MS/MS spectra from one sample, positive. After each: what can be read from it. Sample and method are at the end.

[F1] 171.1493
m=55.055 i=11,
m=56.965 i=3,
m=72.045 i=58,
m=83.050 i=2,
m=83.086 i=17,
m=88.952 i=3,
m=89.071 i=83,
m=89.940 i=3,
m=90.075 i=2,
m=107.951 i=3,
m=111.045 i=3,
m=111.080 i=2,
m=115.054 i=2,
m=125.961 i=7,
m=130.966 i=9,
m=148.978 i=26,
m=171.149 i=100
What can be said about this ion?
[M+H]+ of C9H18N2O; best candidate, uncertain: 3-Cyclohexyl-1,1-dimethylurea, CN(C)C(=O)NC1CCCCC1. tR 3.3 min.
Fragment ions: 55.055 C4H7+; 72.045 C3H6NO+ (loss of C6H13N); 83.086 C6H11+ (loss of C3H8N2O); 89.071 C3H9N2O+ (loss of C6H10); 171.149 precursor
Ranked candidates for C9H18N2O [M+H]+: 3-Cyclohexyl-1,1-dimethylurea, CN(C)C(=O)NC1CCCCC1, p=61%; other, p=39%

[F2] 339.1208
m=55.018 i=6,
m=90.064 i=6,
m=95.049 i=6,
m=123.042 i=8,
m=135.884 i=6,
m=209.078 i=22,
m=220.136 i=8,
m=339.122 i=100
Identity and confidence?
Best ion formula, uncertain: C18H20NaO5+. A better scan would help confirm this. tR 3.2 min.
Fragment ions: 55.018 C3H3O+; 95.049 C6H7O+; 123.042 C5H8NaO2+; 209.078 C9H14NaO4+; 339.122 precursor

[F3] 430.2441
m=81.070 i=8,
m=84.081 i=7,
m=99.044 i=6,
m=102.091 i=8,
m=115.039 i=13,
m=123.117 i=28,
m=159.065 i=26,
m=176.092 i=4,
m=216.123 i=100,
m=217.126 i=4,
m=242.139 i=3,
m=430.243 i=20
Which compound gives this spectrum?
Likely COC(=O)CCC(=O)OCCN1C(C)(C)CC(OC(=O)CCC(=O)OC)CC1(C)C (C21H35NO8, [M+H]+). Class: Carboxylic acids and derivatives. tR 3.1 min.
Fragment ions: 81.070 C6H9+; 84.081 C5H10N+ tetrahydropyridinium (piperidine type); 99.044 C5H7O2+; 102.091 C5H12NO+; 115.039 C5H7O3+ (*C(=O)CCC(=O)OC); 123.117 C9H15+; 159.065 C7H11O4+ (*CCOC(=O)CCC(=O)OC); 176.092 C7H14NO4+; 216.123 C10H18NO4+; 430.243 precursor
Ranked candidates for C21H35NO8 [M+H]+: COC(=O)CCC(=O)OCCN1C(C)(C)CC(OC(=O)CCC(=O)OC)CC1(C)C, p=78%; other, p=22%

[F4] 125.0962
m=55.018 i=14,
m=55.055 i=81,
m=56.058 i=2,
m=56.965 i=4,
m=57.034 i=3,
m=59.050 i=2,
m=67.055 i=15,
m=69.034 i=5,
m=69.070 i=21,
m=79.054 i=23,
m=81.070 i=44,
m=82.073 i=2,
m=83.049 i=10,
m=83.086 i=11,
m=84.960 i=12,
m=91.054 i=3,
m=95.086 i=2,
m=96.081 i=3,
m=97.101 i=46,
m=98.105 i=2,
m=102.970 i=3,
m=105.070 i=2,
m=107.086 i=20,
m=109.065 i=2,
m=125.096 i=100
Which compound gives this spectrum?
C8H13O+; most likely C8H12O as [M+H]+. No structure assigned. tR 3.2 min.
Fragment ions: 55.018 C3H3O+ (loss of C5H10); 55.055 C4H7+ (loss of C4H6O); 67.055 C5H7+ (loss of C3H6O); 69.034 C4H5O+ (loss of C4H8); 69.070 C5H9+ (loss of C3H4O); 79.054 C6H7+ (loss of C2H6O); 81.070 C6H9+ (loss of C2H4O); 83.049 C5H7O+ (loss of C3H6); 83.086 C6H11+ (loss of C2H2O); 97.101 C7H13+ (loss of CO); 107.086 C8H11+ (loss of H2O); 125.096 precursor

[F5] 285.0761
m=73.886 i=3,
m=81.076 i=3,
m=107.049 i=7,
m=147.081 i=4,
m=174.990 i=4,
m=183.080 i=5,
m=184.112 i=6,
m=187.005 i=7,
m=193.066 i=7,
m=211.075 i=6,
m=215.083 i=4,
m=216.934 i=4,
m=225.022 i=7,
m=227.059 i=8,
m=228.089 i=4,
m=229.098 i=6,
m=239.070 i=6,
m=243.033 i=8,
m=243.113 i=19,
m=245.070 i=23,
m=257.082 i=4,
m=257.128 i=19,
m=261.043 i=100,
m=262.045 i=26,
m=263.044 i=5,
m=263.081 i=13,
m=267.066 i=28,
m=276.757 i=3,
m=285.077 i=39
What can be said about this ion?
The ion is C16H13O5+. A better scan would help confirm this. Some main peaks are unassigned, so the spectrum may be mixed. tR 3.2 min.

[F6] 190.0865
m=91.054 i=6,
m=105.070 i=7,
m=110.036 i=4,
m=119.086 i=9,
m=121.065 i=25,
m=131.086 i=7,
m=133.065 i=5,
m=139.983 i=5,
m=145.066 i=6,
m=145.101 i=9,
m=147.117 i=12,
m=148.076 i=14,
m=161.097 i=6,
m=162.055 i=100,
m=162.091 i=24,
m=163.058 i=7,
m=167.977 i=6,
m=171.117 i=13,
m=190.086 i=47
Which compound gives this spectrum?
Best ion formula, uncertain: C11H12NO2+. tR 3.1 min.
Fragment ions: 91.054 C7H7+ (loss of C4H5NO2); 105.070 C8H9+ (loss of C3H3NO2); 119.086 C9H11+ (loss of C2HNO2); 121.065 C8H9O+ (loss of C3H3NO); 131.086 C10H11+ (loss of CHNO2); 133.065 C9H9O+ (loss of C2H3NO); 145.066 C10H9O+ (loss of CH3NO); 148.076 C9H10NO+ (loss of C2H2O); 162.055 C9H8NO2+ (loss of C2H4); 162.091 C10H12NO+ (loss of CO); 190.086 precursor

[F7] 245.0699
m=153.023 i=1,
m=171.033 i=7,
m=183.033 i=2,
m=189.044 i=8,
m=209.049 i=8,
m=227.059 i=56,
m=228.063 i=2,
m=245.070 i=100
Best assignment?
Reads as metal adduct ion. tR 3.2 min.

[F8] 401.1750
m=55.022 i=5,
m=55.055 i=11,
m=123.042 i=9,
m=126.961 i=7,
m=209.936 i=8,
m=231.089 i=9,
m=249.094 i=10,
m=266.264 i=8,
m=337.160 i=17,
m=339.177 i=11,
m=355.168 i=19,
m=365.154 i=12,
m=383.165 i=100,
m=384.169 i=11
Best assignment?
Losses from the precursor: H2O to 383.165, 2 H2O to 365.154, CH2O2 + H2O to 337.160. tR 3.2 min.

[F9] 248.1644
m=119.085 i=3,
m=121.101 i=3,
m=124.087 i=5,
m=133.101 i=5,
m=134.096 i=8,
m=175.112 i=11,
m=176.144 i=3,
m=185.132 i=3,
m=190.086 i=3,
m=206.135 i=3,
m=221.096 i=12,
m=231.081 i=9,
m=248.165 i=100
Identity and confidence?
The ion is C15H22NO2+. A better scan would help confirm this. tR 3.3 min.
Fragment ions: 119.085 C9H11+; 121.101 C9H13+; 133.101 C10H13+; 134.096 C9H12N+; 175.112 C12H15O+ (loss of C3H7NO); 176.144 C12H18N+ (loss of C3H4O2); 185.132 C14H17+ (loss of CH5NO2); 190.086 C11H12NO2+ (loss of C4H10); 248.165 precursor

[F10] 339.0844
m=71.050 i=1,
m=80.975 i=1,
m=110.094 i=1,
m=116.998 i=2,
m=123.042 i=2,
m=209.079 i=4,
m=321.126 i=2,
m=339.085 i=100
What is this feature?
Best ion formula, uncertain: C17H16NaO6+. tR 3.2 min.

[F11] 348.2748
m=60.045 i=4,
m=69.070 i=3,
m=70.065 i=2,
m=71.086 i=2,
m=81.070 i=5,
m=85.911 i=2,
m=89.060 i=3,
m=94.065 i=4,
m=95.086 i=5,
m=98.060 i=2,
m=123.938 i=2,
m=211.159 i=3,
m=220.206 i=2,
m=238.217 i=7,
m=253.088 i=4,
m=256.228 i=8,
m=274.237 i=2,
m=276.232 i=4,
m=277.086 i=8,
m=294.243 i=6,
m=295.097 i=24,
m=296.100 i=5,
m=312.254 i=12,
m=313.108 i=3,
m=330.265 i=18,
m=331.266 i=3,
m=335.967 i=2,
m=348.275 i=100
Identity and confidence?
C18H38NO5+; most likely C18H37NO5 as [M+H]+. No structure assigned. tR 3.2 min.
Fragment ions: 60.045 C2H6NO+; 69.070 C5H9+; 70.065 C4H8N+; 71.086 C5H11+; 81.070 C6H9+; 94.065 C6H8N+; 95.086 C7H11+; 98.060 C5H8NO+; 220.206 C15H26N+; 238.217 C15H28NO+; 256.228 C15H30NO2+ (loss of C3H8O3); 276.232 C18H30NO+ (loss of H8O4); 294.243 C18H32NO2+ (loss of 3 H2O); 312.254 C18H34NO3+ (loss of 2 H2O); 330.265 C18H36NO4+ (loss of H2O); 348.275 precursor
Ranked candidates for C18H37NO5 [M+H]+: OCCCCCCCCCCCCC(O)C1NC(CO)C(O)C1O, p=18%; Broussonetine M, OCCCC(O)CCCCCCCCCC1NC(CO)C(O)C1O, p=13%; OCCCCC(O)CCCCCCCCC1NC(CO)C(O)C1O, p=8%; other, p=61%

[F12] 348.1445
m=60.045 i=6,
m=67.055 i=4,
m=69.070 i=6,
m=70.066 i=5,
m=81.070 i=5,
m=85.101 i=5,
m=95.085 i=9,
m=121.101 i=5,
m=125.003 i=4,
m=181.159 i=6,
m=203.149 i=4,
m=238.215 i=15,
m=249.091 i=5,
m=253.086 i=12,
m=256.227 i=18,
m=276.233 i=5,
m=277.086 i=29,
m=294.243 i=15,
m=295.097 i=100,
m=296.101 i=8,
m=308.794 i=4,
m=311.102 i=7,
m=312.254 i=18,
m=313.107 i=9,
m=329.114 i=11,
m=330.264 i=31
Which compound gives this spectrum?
C18H22NO6+; most likely C18H18O6 as [M+NH4]+. No structure assigned. tR 3.2 min.
Fragment ions: 69.070 C5H9+; 81.070 C6H9+; 85.101 C6H13+; 95.085 C7H11+; 121.101 C9H13+; 249.091 C17H13O2+ (loss of CH9NO4); 253.086 C16H13O3+ (loss of C2H9NO3); 277.086 C18H13O3+ (loss of H9NO3); 295.097 C18H15O4+ (loss of 2 H2O + NH3); 313.107 C18H17O5+ (loss of H2O + NH3)
Ranked candidates for C18H18O6 [M+NH4]+: O=C(O)CCc1ccc(O)c(-c2cc(CCC(=O)O)ccc2O)c1, p=11%; other, p=89%

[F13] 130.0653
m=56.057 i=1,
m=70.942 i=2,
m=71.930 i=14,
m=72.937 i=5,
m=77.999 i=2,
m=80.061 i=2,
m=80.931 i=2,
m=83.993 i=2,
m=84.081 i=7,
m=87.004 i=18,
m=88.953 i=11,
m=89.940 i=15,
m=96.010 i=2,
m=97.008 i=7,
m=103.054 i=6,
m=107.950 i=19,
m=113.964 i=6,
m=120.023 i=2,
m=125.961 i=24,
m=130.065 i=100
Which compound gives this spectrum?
Best ion formula, uncertain: C9H8N+. Some main peaks are unassigned, so the spectrum may be mixed. tR 3.1 min.

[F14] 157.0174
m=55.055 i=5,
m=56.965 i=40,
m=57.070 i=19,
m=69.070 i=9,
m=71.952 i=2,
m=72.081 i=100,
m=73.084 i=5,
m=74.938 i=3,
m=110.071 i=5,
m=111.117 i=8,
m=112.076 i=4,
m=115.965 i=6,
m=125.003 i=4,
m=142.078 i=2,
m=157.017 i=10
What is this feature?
Reads as inorganic or metal-containing ion. A better scan would help confirm this. tR 3.2 min.

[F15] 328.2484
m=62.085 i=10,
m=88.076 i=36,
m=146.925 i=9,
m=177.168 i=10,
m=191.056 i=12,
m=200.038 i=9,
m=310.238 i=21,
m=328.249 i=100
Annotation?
Best ion formula, uncertain: C18H34NO4+. tR 3.1 min.
Fragment ions: 88.076 C4H10NO+; 310.238 C18H32NO3+ (loss of H2O); 328.249 precursor
Ranked candidates for C18H33NO4 [M+H]+: 14-morpholin-4-yl-14-oxotetradecanoic acid, O=C(O)CCCCCCCCCCCCC(=O)N1CCOCC1, p=17%; CC1(C)C2CCC1(C)C(O)C2N1CCOCCOCCOCC1, p=5%; other, p=78%

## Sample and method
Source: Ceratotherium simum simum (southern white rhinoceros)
MS platform: Q Exactive
Study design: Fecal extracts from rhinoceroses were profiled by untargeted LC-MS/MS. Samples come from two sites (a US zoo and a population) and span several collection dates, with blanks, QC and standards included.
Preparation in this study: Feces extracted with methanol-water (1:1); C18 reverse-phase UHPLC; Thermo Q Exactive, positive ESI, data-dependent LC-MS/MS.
Sample: material: feces; method: C18 reverse phase, positive ESI, Q Exactive; extract: methanol-water (1:1); sex: female; latitude and longitude as deposited: 32.88 N, 117.23 W; setting: zoo; health: healthy
Data set: SD Zoo - Rhino fecal samples 2019
